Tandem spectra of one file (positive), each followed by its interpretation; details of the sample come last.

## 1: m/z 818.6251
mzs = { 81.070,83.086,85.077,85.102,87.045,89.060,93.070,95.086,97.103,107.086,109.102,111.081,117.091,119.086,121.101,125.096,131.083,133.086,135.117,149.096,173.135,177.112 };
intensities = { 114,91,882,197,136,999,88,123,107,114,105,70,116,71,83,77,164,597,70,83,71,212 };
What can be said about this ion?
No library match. Formula: undetermined. Small ions: 89.060 C4H9O2+, 85.102 C6H13+, 85.077 C4H9N2+. Often a marker: 89.060 (polyethylene glycol unit); isomers are possible. tR 5.8 min.

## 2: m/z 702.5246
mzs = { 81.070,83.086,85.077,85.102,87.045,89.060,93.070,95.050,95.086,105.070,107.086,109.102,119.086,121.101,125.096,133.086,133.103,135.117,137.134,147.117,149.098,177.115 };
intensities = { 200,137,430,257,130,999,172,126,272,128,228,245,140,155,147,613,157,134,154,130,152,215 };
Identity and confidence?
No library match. Formula: undetermined. Small ions: 95.086 C7H11+, 89.060 C4H9O2+, 85.077 C4H9N2+. Often a marker: 89.060 (polyethylene glycol unit); isomers are possible. tR 5.9 min.

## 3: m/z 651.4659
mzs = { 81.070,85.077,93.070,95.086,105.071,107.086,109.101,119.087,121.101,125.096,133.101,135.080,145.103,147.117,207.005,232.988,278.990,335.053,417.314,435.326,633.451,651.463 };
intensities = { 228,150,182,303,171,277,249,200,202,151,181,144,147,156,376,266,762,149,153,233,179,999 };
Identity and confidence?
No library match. Formula: undetermined. Small ions: 109.101 C8H13+, 107.086 C8H11+, 95.086 C7H11+. tR 5.9 min.

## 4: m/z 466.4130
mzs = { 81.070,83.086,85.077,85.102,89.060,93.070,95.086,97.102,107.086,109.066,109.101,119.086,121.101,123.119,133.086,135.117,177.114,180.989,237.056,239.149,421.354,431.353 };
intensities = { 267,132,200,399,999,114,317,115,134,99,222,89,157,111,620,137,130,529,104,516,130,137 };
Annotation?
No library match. Formula: undetermined. Small ions: 95.086 C7H11+, 89.060 C4H9O2+, 85.102 C6H13+. Often a marker: 89.060 (polyethylene glycol unit); isomers are possible. tR 5.9 min.

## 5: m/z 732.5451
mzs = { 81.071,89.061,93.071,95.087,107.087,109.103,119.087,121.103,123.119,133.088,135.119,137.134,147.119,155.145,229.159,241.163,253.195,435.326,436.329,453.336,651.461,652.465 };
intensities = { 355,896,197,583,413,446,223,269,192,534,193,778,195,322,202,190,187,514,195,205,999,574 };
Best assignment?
Tentative composition C36H78NO13+. This spectrum alone may not be enough to confirm it. Much of the strong signal is not assigned to this ion. tR 5.9 min.

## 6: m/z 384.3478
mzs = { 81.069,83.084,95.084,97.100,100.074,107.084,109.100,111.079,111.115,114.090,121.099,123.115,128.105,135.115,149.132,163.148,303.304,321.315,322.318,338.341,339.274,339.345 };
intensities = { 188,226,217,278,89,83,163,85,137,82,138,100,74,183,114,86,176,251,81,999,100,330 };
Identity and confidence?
Ion formula C23H46NO3+; adduct and structure open. A better scan would help confirm this. tR 5.9 min.

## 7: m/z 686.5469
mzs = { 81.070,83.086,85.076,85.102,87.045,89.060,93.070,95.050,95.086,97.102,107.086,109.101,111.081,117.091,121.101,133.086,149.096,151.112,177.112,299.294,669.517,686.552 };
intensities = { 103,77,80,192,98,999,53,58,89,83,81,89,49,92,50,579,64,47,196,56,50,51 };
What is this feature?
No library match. Formula: undetermined. Small ions: 89.060 C4H9O2+, 85.102 C6H13+, 81.070 C6H9+. Often a marker: 89.060 (polyethylene glycol unit); isomers are possible. tR 5.9 min.

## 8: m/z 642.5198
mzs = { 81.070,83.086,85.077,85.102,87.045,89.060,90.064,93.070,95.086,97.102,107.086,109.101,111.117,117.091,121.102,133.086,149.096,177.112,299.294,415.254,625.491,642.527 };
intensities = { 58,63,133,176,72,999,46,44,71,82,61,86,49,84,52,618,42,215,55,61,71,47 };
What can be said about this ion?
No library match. Formula: undetermined. Small ions: 89.060 C4H9O2+, 85.102 C6H13+, 85.077 C4H9N2+. Often a marker: 89.060 (polyethylene glycol unit); isomers are possible. tR 5.9 min.

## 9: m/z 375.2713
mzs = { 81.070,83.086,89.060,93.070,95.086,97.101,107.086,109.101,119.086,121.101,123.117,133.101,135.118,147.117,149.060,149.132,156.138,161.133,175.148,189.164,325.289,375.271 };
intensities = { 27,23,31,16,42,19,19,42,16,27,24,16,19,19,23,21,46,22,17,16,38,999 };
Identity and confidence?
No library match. Formula: undetermined. Small ions: 109.101 C8H13+, 95.086 C7H11+, 89.060 C4H9O2+. Often a marker: 89.060 (polyethylene glycol unit); isomers are possible. tR 5.9 min.

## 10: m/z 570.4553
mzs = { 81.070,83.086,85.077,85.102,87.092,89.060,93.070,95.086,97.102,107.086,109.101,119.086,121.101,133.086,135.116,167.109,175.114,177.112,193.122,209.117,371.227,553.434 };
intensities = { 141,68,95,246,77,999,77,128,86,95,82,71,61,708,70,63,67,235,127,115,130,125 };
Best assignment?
C29H64NO9+; most likely C29H60O9 as [M+NH4]+. No structure assigned. Class: Organooxygen compounds. tR 5.9 min.
Ranked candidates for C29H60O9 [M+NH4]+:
CCCCCCCCCCCCCOCCOCCOCCOCCOCCOCCOCCOCCO: 30%
CC(C)CCCCCCCCCCOCCOCCOCCOCCOCCOCCOCCOCCO: 7%
none of these: 63%

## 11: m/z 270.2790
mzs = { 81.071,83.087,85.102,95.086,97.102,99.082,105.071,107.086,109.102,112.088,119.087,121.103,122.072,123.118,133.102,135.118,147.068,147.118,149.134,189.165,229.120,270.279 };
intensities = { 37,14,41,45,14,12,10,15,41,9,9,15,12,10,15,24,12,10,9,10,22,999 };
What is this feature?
Tentative composition C17H36NO+. tR 5.9 min.

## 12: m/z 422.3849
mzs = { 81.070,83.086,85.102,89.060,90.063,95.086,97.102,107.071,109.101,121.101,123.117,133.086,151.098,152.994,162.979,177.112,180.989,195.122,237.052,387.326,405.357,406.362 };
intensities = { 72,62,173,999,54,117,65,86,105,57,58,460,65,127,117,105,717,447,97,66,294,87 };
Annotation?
[M+NH4]+ of C23H48O5; a weak lead is 2-[2-[2-(2-pentadecoxyethoxy)ethoxy]ethoxy]ethanol, CCCCCCCCCCCCCCCOCCOCCOCCOCCO or something close to it. tR 5.9 min.
Ranked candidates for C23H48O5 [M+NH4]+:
2-[2-[2-(2-pentadecoxyethoxy)ethoxy]ethoxy]ethanol, CCCCCCCCCCCCCCCOCCOCCOCCOCCO: 42%
none of these: 58%

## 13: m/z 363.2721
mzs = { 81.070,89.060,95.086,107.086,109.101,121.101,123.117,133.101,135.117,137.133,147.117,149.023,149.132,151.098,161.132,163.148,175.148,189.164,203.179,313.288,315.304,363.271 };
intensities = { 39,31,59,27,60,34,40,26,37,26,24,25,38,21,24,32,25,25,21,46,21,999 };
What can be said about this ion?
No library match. Formula: undetermined. Small ions: 123.117 C9H15+, 109.101 C8H13+, 95.086 C7H11+. tR 5.9 min.

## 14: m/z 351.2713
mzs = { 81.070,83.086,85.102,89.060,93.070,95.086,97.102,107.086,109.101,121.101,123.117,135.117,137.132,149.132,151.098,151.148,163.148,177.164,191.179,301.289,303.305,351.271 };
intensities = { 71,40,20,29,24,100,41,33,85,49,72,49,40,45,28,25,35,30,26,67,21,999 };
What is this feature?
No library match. Formula candidates: C22H39OS+ (score 0.21, explains 92%). Small ions: 123.117 C9H15+, 109.101 C8H13+, 95.086 C7H11+. tR 5.9 min.

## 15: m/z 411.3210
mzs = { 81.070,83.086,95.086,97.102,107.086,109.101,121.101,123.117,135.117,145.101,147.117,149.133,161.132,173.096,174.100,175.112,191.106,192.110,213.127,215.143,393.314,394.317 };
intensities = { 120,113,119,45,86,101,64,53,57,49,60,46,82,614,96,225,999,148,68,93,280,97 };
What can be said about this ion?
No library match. Formula candidates: C23H43N2O4+ (score 0.89, explains 84%); C26H44NaO2+ (score 0.10, explains 87%). Top candidate: [M+H]+ of C23H42N2O4. Small ions: 95.086 C7H11+, 83.086 C6H11+, 81.070 C6H9+. tR 5.9 min.

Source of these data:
Listed for the study as a whole: Homo sapiens, environmental samples
Acquired on: Orbitrap (Q-Exactive)
Preparation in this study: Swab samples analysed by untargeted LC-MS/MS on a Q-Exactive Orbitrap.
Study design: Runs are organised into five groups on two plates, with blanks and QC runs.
Run details: material: swab
